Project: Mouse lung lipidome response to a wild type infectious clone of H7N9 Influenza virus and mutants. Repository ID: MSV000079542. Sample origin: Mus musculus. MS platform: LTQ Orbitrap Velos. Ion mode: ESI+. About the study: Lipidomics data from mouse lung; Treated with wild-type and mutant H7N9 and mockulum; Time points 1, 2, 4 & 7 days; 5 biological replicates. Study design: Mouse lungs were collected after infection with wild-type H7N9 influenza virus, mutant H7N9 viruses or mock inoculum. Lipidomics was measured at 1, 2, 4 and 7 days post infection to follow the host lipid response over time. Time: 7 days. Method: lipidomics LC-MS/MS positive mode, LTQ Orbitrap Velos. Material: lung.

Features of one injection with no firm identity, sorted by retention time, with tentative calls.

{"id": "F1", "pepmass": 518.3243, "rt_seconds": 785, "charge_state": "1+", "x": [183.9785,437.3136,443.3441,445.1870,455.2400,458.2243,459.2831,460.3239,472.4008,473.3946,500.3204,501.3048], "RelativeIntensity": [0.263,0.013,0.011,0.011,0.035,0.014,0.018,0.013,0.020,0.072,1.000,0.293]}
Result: Ion formula C26H49NO7P+; adduct and structure open. A better scan would help confirm this.

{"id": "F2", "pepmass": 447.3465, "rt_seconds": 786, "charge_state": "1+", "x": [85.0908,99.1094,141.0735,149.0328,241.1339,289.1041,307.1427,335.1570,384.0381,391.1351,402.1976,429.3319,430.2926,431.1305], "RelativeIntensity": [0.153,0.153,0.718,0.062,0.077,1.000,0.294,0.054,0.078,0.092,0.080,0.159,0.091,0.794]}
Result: Ion formula probably C28H47O4+. Much of the strong signal is not assigned to this ion.

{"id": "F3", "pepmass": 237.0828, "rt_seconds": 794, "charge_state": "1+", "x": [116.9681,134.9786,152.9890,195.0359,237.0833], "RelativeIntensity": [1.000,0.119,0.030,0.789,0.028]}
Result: Probably not a sample metabolite as such: calcium adduct ion, CaC8H21O3S+.

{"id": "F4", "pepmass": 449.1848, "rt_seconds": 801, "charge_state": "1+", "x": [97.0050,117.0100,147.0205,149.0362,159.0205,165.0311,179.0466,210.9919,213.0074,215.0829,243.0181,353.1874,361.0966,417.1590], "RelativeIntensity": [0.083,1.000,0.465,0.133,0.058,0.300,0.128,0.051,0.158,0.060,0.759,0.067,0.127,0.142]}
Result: Ion formula probably C20H35O7P2+.
Assigned peaks: 97.0050: CH6O3P+; 147.0205: C5H8O3P+; 149.0362: C5H10O3P+; 159.0205: C6H8O3P+; 165.0311: C5H10O4P+; 179.0466: C6H12O4P+; 210.9919: C5H9O5P2+; 213.0074: C5H11O5P2+; 215.0829: C10H16O3P+; 243.0181: C6H13O6P2+; 353.1874: C19H30O4P+ (CH5O3P lost); 361.0966: C15H23O6P2+ (C5H12O lost); 417.1590: C19H31O6P2+ (CH4O lost)

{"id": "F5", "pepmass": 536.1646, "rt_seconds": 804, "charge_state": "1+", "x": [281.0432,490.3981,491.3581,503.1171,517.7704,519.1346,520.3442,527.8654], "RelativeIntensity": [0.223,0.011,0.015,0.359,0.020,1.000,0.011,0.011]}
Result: Reads as siloxane background ion. A better scan would help confirm this.

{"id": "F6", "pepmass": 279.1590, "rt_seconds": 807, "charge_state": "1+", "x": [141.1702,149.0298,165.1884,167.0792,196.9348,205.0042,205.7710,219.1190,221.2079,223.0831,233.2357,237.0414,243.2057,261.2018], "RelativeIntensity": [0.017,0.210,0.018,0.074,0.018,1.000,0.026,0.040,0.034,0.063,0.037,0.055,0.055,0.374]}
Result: Ion formula C16H23O4+; adduct and structure open. A better scan would help confirm this. Much of the strong signal is not assigned to this ion.

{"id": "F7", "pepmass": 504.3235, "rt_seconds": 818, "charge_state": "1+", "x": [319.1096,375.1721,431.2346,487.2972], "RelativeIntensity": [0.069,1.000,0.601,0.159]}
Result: Ion formula probably C29H47NO4P+.
Assigned peaks: 319.1096: C17H20O4P+; 375.1721: C21H28O4P+; 431.2346: C25H36O4P+ (C4H11N lost); 487.2972: C29H44O4P+ (NH3 lost)
Candidates for C29H43O4P [M+NH4]+, with the chance of each: CC(C)(C)c1cc2c(c(C(C)(C)C)c1)OP(=O)(O)Oc1c(cc(C(C)(C)C)cc1C(C)(C)C)C2 (29%); something else (71%)

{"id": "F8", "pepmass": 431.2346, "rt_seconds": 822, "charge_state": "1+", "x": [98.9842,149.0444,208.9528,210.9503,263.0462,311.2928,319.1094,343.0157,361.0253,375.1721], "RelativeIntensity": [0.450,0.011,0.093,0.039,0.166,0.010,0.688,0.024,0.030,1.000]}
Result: Losses from the precursor: C4H8 to 375.1721. Tentative formulas, best first: C25H36O4P+ (score 0.17, explains 74%).

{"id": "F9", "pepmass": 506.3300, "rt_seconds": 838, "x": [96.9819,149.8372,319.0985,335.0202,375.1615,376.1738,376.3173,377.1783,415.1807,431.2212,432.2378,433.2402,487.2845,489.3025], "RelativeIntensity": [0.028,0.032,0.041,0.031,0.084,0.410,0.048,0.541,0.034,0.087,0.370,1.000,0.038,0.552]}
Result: Losses from the precursor: NH3 to 489.3025.

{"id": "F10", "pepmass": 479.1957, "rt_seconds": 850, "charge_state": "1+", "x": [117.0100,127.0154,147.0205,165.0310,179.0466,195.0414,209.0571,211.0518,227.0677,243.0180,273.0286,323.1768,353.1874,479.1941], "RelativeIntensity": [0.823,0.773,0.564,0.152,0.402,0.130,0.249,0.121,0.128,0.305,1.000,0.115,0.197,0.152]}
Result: C21H37O8P2+; most likely C21H36O8P2 as [M+H]+. No structure assigned.
Assigned peaks: 127.0154: C2H8O4P+; 147.0205: C5H8O3P+; 165.0310: C5H10O4P+; 179.0466: C6H12O4P+; 195.0414: C6H12O5P+; 209.0571: C7H14O5P+; 211.0518: C10H12O3P+; 243.0180: C6H13O6P2+; 273.0286: C7H15O7P2+; 323.1768: C18H28O3P+; 353.1874: C19H30O4P+; 479.1941: C21H37O8P2+ (precursor)
Candidates for C21H36O8P2 [M+H]+, with the chance of each: COP(=O)(OC)OCC1(CO)COP(Oc2ccc(C(C)(C)C)cc2C(C)(C)C)OC1 (in silico) (13%); something else (87%)

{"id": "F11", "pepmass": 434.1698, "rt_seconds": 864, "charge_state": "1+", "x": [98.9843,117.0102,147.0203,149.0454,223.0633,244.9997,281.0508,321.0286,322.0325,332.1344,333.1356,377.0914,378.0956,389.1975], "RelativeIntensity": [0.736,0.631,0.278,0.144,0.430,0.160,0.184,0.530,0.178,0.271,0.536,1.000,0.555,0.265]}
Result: Reads as siloxane background ion. A better scan would help confirm this.

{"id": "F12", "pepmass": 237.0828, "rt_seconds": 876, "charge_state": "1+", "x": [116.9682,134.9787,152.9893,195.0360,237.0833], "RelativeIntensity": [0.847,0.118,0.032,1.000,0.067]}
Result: Probably not a sample metabolite as such: calcium adduct ion, CaC8H21O3S+.

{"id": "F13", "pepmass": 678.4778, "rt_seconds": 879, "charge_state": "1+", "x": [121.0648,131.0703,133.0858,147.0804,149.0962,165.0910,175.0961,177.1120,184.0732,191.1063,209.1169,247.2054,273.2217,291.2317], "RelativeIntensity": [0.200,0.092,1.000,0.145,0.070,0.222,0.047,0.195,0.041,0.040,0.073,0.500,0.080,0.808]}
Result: Tentatively CCCCCCCCCc1ccc(OCCOCCOCCOCCOCCOCCOCCOCCOCCOCCO)cc1 or a related isomer (C35H64O11, [M+NH4]+). Class: Phenol ethers.
Assigned peaks: 121.0648: C8H9O+; 131.0703: C6H11O3+; 133.0858: C6H13O3+; 147.0804: C10H11O+; 149.0962: C10H13O+; 165.0910: C10H13O2+; 175.0961: C8H15O4+; 177.1120: C8H17O4+; 191.1063: C12H15O2+; 209.1169: C12H17O3+; 247.2054: C17H27O+; 273.2217: C19H29O+; 291.2317: C19H31O2+
Candidates for C35H64O11 [M+NH4]+, with the chance of each: CCCCCCCCCc1ccc(OCCOCCOCCOCCOCCOCCOCCOCCOCCOCCO)cc1 (18%); CC(C)CC(C)CC(C)c1ccc(OCCOCCOCCOCCOCCOCCOCCOCCOCCOCCO)cc1 (6%); CCC(C)CCC(CC)c1ccc(OCCOCCOCCOCCOCCOCCOCCOCCOCCOCCO)cc1 (6%); CCCCCCC(C)(C)c1ccc(OCCOCCOCCOCCOCCOCCOCCOCCOCCOCCO)cc1 (4%); CC(C)CCCCCCc1ccc(OCCOCCOCCOCCOCCOCCOCCOCCOCCOCCO)cc1 (3%); something else (63%)

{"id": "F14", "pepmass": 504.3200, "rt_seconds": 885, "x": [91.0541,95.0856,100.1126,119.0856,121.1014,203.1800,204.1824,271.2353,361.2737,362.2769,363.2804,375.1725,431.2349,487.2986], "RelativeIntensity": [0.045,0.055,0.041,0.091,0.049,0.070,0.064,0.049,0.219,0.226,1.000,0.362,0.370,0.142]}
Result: Ion formula probably C29H47NO4P+.
Assigned peaks: 91.0541: C7H7+; 95.0856: C7H11+; 119.0856: C9H11+; 121.1014: C9H13+; 203.1800: C15H23+; 375.1725: C21H28O4P+; 431.2349: C25H36O4P+ (C4H11N lost); 487.2986: C29H44O4P+ (NH3 lost)
Candidates for C29H43O4P [M+NH4]+, with the chance of each: CC(C)(C)c1cc2c(c(C(C)(C)C)c1)OP(=O)(O)Oc1c(cc(C(C)(C)C)cc1C(C)(C)C)C2 (32%); COP1(=O)Oc2c(cc(C(C)(C)C)cc2C(C)(C)C)-c2cc(C(C)(C)C)cc(C(C)(C)C)c2O1 (4%); something else (64%)

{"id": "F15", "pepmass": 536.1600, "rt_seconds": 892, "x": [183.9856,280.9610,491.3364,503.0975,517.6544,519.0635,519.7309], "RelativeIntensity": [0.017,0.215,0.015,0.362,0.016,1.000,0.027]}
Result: Reads as siloxane background ion. A better scan would help confirm this.

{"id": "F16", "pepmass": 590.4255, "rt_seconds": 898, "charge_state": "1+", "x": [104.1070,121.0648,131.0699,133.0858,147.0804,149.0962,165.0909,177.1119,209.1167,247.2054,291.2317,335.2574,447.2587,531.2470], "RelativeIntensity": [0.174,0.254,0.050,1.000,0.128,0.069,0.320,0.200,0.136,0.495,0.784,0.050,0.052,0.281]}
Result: Tentatively CCCCCCCCCc1ccc(OCCOCCOCCOCCOCCOCCOCCOCCO)cc1 or a related isomer (C31H56O9, [M+NH4]+). Class: Phenol ethers.
Assigned peaks: 121.0648: C8H9O+; 131.0699: C6H11O3+; 147.0804: C10H11O+; 149.0962: C10H13O+; 165.0909: C10H13O2+; 209.1167: C12H17O3+; 247.2054: C17H27O+; 291.2317: C19H31O2+; 447.2587: C22H39O9+
Candidates for C31H56O9 [M+NH4]+, with the chance of each: CCCCCCCCCc1ccc(OCCOCCOCCOCCOCCOCCOCCOCCO)cc1 (24%); CCCCCCC(C)(C)c1ccc(OCCOCCOCCOCCOCCOCCOCCOCCO)cc1 (8%); CCCCC(CCCC)c1ccc(OCCOCCOCCOCCOCCOCCOCCOCCO)cc1 (4%); CCC(C)CCC(CC)c1ccc(OCCOCCOCCOCCOCCOCCOCCOCCO)cc1 (4%); something else (60%)

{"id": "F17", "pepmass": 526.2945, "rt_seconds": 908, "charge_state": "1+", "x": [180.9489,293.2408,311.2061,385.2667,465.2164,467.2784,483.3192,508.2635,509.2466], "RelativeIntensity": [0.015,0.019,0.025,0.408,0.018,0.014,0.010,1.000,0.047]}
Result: Ion formula C27H45NO7P+; adduct and structure open. A better scan would help confirm this.

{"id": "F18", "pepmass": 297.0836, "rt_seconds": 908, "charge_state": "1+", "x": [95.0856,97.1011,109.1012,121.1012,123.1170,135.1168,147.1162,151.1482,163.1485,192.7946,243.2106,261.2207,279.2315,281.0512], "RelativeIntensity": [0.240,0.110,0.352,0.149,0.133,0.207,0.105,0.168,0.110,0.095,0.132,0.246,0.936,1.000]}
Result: Fragments with one fitting formula: 95.0856 C7H11+.

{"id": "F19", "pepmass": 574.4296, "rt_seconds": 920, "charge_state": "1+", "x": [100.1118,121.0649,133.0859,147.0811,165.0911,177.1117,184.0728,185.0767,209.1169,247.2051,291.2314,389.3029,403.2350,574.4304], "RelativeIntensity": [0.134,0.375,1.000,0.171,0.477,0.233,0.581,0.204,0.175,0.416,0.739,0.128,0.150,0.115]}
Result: Fragments with one fitting formula: 133.0859 C6H13O3+, 121.0649 C8H9O+, 100.1118 C6H14N+. Possible markers: 133.0859 (polyethylene glycol unit).

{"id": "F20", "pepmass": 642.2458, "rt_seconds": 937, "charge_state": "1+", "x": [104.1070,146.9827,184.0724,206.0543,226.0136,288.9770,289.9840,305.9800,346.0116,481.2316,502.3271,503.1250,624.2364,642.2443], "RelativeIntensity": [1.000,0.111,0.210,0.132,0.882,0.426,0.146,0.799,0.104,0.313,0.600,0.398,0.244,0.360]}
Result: Losses from the precursor: H2O to 624.2364. Fragments with one fitting formula: 104.1070 C5H14NO+. Possible markers: 104.1070 (choline).

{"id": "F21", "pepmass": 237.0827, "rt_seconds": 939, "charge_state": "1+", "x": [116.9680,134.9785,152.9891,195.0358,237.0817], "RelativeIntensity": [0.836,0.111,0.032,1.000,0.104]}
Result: Probably not a sample metabolite as such: calcium adduct ion, CaC8H21O3S+.

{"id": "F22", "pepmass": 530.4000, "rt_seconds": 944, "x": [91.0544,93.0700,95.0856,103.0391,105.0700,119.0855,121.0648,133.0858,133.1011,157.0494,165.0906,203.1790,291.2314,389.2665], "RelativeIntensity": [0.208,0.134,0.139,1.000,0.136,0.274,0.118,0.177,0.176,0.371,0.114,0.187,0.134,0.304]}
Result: Fragments with one fitting formula: 133.1011 C10H13+, 121.0648 C8H9O+, 119.0855 C9H11+, 105.0700 C8H9+, 103.0391 C4H7O3+, 95.0856 C7H11+, 93.0700 C7H9+, 91.0544 C7H7+. Possible markers: 91.0544 (benzyl or tropylium).

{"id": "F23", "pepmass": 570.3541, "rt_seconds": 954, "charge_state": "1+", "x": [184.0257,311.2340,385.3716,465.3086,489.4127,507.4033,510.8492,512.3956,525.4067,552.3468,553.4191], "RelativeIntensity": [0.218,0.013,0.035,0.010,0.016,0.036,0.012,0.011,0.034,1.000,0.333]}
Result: Probably LPC 22:5, C30H52NO7P, as [M+H]+. A better scan would help confirm this.
Assigned peaks: 552.3468: C30H51NO6P+ (H2O lost)

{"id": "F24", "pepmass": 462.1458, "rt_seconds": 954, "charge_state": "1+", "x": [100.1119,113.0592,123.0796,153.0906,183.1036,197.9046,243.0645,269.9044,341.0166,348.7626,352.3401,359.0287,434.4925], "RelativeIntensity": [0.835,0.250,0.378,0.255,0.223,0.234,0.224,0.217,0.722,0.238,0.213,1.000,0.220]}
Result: Reads as siloxane background ion. A better scan would help confirm this.

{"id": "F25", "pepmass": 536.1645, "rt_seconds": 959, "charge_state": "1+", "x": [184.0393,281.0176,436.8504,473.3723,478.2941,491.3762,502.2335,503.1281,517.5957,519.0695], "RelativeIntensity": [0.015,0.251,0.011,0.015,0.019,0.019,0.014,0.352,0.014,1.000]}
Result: Reads as siloxane background ion. A better scan would help confirm this.

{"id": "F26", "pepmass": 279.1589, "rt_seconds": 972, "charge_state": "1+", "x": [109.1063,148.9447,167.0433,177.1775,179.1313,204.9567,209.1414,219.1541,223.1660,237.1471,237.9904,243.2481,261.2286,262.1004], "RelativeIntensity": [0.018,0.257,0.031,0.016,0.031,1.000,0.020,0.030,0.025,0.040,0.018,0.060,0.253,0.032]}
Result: Ion formula C16H23O4+; adduct and structure open. A better scan would help confirm this. Much of the strong signal is not assigned to this ion.

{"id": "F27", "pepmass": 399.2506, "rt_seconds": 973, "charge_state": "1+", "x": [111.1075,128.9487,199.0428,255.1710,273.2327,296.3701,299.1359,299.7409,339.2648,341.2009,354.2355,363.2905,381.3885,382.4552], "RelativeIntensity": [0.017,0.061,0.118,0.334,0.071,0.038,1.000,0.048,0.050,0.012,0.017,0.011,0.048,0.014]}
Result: Ion formula C18H40O7P+; adduct and structure open. A better scan would help confirm this. Much of the strong signal is not assigned to this ion.

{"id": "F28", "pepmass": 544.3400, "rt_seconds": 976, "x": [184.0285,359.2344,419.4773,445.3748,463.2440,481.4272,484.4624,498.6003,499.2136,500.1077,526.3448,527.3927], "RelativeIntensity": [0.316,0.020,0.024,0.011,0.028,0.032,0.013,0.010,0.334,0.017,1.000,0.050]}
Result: Ion formula C28H51NO7P+; adduct and structure open. A better scan would help confirm this. Much of the strong signal is not assigned to this ion.

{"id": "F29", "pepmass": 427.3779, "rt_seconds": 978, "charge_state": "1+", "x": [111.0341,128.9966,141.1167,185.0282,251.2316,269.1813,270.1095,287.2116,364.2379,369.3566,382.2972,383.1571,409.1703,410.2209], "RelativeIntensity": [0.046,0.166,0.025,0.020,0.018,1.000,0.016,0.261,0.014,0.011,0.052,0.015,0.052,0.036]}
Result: Ion formula C26H51O4+; adduct and structure open. A better scan would help confirm this. Much of the strong signal is not assigned to this ion.
